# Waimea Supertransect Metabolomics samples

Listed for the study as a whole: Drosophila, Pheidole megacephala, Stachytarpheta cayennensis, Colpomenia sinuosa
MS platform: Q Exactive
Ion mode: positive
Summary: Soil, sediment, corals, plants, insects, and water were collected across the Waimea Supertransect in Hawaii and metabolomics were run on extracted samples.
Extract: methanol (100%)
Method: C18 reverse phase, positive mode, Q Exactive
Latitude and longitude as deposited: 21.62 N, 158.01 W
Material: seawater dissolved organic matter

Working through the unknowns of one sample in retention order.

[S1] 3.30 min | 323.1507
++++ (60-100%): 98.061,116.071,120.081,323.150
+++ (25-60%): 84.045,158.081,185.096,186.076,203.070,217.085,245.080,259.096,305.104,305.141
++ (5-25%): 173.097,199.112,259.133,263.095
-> Mass differences fit H2O to 305.141. Candidate ion formulas, none certain: C18H19N4O2+ (77% of fragment height). If right, neutral C18H18N4O2, [M+H]+. If C18H19N4O2+: peaks explained: 305.141 C18H17N4O+, 263.095 C15H11N4O+, 199.112 C14H15O+, 173.097 C12H13O+, 120.081 C8H10N+, 116.071 C5H10NO2+, 98.061 C5H8NO+, 84.045 C4H6NO+. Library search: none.

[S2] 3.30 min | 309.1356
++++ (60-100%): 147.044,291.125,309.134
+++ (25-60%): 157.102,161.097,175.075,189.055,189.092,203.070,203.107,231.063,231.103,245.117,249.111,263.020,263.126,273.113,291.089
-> Reads as calcium adduct ion (CaC13H26O4Na+).

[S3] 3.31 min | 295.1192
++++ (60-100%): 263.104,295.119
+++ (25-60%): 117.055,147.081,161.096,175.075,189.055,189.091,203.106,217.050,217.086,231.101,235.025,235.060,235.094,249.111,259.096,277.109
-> C15H19O6+; most likely C15H18O6 as [M+H]+. No structure assigned. This scan alone may not settle the call.
Annotated peaks: m/z 117.055 C5H9O3+ (C10H10O3 lost); m/z 147.081 C10H11O+ (C5H8O5 lost); m/z 161.096 C11H13O+ (C4H6O5 lost); m/z 175.075 C11H11O2+ (C4H8O4 lost); m/z 189.055 C11H9O3+ (C4H10O3 lost); m/z 189.091 C12H13O2+ (C3H6O4 lost); m/z 217.050 C12H9O4+ (C3H10O2 lost); m/z 235.060 C12H11O5+ (C3H8O lost); m/z 277.109 C15H17O5+ (H2O lost); m/z 295.119 C15H19O6+ precursor
